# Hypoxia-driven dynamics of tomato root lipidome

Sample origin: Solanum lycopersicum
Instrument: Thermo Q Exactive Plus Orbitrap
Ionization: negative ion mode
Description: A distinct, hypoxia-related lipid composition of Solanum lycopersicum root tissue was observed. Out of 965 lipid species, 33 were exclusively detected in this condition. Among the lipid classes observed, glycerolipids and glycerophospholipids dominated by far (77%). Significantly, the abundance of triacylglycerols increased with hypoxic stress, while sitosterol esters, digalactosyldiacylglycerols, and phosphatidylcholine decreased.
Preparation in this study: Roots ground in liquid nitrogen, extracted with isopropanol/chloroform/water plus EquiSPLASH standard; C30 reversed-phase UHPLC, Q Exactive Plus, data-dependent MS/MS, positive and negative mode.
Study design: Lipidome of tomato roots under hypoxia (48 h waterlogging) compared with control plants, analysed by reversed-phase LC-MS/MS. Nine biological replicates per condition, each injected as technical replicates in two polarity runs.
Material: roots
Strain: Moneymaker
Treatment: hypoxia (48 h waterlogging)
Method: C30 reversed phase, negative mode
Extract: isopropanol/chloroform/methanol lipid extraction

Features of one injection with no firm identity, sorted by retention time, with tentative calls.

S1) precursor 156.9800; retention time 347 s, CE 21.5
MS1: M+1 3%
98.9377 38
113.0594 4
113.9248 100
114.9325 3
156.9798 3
Reads as inorganic or metal-containing ion.

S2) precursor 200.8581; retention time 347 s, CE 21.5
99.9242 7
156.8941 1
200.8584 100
Reads as inorganic or metal-containing ion. A better scan would help confirm this.

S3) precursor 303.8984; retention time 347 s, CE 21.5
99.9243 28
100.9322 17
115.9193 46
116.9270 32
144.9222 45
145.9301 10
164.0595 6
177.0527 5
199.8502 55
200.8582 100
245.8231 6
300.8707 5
Reads as inorganic or metal-containing ion.

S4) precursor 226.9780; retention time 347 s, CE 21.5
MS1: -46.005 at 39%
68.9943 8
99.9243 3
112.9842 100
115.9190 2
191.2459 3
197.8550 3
Reads as inorganic or metal-containing ion. A better scan would help confirm this.

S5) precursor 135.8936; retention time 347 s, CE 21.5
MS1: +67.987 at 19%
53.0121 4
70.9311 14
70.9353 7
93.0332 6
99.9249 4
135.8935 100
Reads as inorganic or metal-containing ion.

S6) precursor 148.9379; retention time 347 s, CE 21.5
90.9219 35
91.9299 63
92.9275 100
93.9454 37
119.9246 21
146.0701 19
Reads as inorganic or metal-containing ion. The spectrum may be mixed.

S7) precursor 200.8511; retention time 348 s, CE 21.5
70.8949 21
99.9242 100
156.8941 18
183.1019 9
Reads as inorganic or metal-containing ion. A better scan would help confirm this. The spectrum may be mixed.

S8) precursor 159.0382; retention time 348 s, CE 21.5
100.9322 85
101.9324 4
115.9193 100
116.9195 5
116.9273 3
Reads as inorganic or metal-containing ion. The spectrum may be mixed.

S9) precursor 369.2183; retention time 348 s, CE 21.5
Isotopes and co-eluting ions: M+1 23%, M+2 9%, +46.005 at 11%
74.0734 27
114.9727 37
233.1653 69 C14H21N2O-
235.8242 28
295.1816 100 C19H23N2O- (loss of C3H6O2)
299.8623 34
Tentative composition C22H29N2O3-. A better scan would help confirm this.

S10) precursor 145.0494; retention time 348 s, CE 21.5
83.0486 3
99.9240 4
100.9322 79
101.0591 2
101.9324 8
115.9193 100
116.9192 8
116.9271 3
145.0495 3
Reads as inorganic or metal-containing ion. The spectrum may be mixed.

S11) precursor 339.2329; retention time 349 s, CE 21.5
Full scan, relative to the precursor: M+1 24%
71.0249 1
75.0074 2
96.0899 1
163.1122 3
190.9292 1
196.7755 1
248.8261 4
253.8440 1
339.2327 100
The ion is C23H31O2-. A better scan would help confirm this.

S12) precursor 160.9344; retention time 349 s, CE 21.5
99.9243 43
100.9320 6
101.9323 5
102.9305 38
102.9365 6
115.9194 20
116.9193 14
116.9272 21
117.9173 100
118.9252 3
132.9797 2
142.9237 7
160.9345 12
Reads as inorganic or metal-containing ion. The spectrum may be mixed.

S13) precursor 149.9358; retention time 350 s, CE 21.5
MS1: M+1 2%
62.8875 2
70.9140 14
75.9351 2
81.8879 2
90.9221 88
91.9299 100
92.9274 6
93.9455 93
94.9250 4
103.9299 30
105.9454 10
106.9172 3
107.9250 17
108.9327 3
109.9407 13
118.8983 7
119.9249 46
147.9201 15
Reads as inorganic or metal-containing ion.

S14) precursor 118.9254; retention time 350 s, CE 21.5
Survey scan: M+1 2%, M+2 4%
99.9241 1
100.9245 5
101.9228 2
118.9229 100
Reads as inorganic or metal-containing ion.

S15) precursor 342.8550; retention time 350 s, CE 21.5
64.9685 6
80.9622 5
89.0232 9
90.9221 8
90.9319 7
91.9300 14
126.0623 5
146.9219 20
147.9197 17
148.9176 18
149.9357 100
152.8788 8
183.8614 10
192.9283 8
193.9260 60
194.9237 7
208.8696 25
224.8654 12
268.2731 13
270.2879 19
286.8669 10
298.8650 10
Reads as inorganic or metal-containing ion.
